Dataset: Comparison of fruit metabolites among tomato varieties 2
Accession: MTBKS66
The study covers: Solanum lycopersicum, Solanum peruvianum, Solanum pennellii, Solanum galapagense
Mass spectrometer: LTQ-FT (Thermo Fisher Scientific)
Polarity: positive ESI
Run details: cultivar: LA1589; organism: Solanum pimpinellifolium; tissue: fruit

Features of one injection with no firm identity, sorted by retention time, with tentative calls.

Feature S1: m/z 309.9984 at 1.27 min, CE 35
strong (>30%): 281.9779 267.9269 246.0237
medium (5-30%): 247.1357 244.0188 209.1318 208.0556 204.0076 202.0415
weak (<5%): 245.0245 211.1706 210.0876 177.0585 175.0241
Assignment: Likely inorganic or metal-containing ion. Confidence 0.80.

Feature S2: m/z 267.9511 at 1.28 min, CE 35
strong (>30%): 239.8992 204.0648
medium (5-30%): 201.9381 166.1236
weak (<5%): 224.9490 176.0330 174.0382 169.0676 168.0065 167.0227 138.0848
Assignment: Likely inorganic or metal-containing ion. This scan alone may not settle the call. Confidence 0.78.

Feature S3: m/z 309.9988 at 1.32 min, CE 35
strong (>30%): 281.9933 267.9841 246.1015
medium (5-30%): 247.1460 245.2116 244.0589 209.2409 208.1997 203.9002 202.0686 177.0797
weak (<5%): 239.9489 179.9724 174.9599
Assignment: Likely inorganic or metal-containing ion. This scan alone may not settle the call. Confidence 0.78.

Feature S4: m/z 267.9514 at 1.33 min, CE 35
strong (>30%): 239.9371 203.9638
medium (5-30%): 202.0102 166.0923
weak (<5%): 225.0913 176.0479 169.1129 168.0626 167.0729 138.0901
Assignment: Likely inorganic or metal-containing ion. Confidence 0.80.

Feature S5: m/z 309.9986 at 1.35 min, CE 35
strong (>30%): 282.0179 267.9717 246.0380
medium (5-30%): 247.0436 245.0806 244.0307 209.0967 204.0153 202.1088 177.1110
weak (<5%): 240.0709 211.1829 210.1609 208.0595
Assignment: Likely inorganic or metal-containing ion. This scan alone may not settle the call. Confidence 0.78.

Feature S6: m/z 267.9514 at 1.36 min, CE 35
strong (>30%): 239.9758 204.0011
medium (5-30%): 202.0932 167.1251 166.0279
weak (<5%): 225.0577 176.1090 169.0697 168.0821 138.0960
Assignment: Likely inorganic or metal-containing ion. This scan alone may not settle the call. Confidence 0.78.

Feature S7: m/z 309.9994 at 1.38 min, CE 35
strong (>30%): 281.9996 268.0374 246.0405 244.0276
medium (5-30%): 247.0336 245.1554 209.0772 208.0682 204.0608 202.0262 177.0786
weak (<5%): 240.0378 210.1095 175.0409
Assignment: Likely inorganic or metal-containing ion. This scan alone may not settle the call. Confidence 0.78.

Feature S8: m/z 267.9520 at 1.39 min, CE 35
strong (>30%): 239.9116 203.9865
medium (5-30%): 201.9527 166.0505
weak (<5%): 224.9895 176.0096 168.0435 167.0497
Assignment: Likely inorganic or metal-containing ion. Confidence 0.80.

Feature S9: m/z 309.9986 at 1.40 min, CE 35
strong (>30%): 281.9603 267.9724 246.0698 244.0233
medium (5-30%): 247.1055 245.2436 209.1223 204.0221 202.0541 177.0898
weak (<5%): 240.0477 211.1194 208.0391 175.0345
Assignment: Likely inorganic or metal-containing ion. This scan alone may not settle the call. Confidence 0.78.

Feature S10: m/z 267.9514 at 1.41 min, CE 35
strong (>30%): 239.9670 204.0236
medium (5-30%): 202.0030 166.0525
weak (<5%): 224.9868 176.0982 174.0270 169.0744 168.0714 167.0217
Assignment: Likely inorganic or metal-containing ion. This scan alone may not settle the call. Confidence 0.78.

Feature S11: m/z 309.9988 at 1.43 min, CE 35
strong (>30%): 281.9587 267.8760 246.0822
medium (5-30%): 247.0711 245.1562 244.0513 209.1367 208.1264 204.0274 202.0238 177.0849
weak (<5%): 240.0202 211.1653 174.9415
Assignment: Likely inorganic or metal-containing ion. This scan alone may not settle the call. Confidence 0.78.

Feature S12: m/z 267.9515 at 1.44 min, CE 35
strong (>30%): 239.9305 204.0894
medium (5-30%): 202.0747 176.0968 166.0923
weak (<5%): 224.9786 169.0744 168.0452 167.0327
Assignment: Likely inorganic or metal-containing ion. This scan alone may not settle the call. Confidence 0.78.

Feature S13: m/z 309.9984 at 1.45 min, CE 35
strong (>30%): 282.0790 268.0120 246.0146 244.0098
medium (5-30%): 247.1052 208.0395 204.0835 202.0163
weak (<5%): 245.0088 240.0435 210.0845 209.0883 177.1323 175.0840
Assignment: Likely inorganic or metal-containing ion. This scan alone may not settle the call. Confidence 0.78.

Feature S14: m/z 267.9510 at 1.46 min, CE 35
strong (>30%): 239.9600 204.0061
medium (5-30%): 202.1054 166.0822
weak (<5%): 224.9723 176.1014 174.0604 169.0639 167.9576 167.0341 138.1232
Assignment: Likely inorganic or metal-containing ion. This scan alone may not settle the call. Confidence 0.78.

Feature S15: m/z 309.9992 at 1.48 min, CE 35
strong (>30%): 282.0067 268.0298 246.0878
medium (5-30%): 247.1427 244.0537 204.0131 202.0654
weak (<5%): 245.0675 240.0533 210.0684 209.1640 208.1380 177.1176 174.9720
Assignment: Likely inorganic or metal-containing ion. This scan alone may not settle the call. Confidence 0.78.

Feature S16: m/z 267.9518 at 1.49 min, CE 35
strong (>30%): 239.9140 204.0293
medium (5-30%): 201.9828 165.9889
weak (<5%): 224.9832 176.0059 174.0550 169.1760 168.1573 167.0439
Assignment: Likely inorganic or metal-containing ion. Confidence 0.80.

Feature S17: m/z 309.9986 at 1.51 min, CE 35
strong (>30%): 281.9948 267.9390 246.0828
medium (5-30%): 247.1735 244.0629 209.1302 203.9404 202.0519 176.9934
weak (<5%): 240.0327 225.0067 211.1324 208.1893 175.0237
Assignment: Likely inorganic or metal-containing ion. This scan alone may not settle the call. Confidence 0.78.

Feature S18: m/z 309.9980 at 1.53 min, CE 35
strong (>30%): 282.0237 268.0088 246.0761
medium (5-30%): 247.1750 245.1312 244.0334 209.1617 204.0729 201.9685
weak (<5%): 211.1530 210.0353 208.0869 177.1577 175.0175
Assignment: Likely inorganic or metal-containing ion. This scan alone may not settle the call. Confidence 0.78.

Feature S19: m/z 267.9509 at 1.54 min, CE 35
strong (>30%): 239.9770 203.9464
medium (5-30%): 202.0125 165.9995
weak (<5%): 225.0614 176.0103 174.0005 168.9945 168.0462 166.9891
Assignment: Likely inorganic or metal-containing ion. This scan alone may not settle the call. Confidence 0.78.

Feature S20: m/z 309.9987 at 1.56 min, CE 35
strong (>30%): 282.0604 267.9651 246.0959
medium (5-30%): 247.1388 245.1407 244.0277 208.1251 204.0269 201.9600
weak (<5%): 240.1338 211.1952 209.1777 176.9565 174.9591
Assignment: Likely inorganic or metal-containing ion. This scan alone may not settle the call. Confidence 0.78.

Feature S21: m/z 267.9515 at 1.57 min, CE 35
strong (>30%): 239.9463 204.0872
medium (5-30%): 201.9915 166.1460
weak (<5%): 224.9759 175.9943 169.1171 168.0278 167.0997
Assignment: Likely inorganic or metal-containing ion. This scan alone may not settle the call. Confidence 0.77.

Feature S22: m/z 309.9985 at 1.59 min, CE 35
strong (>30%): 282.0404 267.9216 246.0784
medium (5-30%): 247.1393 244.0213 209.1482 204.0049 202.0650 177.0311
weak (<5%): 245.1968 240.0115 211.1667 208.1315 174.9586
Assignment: Likely inorganic or metal-containing ion. This scan alone may not settle the call. Confidence 0.78.

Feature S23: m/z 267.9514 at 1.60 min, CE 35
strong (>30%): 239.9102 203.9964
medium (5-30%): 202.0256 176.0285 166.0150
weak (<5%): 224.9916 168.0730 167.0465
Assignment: Likely inorganic or metal-containing ion. This scan alone may not settle the call. Confidence 0.78.

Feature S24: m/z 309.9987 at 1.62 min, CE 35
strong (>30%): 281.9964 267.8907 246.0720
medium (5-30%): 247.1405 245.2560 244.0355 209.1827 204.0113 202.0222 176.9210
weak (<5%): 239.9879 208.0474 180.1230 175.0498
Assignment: Likely inorganic or metal-containing ion. This scan alone may not settle the call. Confidence 0.78.

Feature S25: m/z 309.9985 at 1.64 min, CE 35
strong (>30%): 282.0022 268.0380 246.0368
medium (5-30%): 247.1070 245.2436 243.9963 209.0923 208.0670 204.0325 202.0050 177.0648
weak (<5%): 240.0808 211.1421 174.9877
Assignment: Likely inorganic or metal-containing ion. This scan alone may not settle the call. Confidence 0.78.

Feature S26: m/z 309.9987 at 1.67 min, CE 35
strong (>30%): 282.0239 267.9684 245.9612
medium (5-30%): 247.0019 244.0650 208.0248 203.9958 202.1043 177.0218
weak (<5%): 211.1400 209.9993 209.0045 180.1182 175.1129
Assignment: Likely inorganic or metal-containing ion. This scan alone may not settle the call. Confidence 0.78.

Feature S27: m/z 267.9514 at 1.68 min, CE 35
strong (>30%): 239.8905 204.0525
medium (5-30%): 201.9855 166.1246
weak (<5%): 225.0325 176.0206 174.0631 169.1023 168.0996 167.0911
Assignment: Likely inorganic or metal-containing ion. Confidence 0.80.

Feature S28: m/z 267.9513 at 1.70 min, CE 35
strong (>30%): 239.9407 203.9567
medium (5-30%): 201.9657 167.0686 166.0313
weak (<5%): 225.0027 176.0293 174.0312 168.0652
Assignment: Likely inorganic or metal-containing ion. This scan alone may not settle the call. Confidence 0.78.

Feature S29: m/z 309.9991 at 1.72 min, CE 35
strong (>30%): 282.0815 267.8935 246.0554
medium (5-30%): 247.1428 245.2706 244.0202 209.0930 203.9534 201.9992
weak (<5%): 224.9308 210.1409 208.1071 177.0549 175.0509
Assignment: Likely inorganic or metal-containing ion. This scan alone may not settle the call. Confidence 0.78.
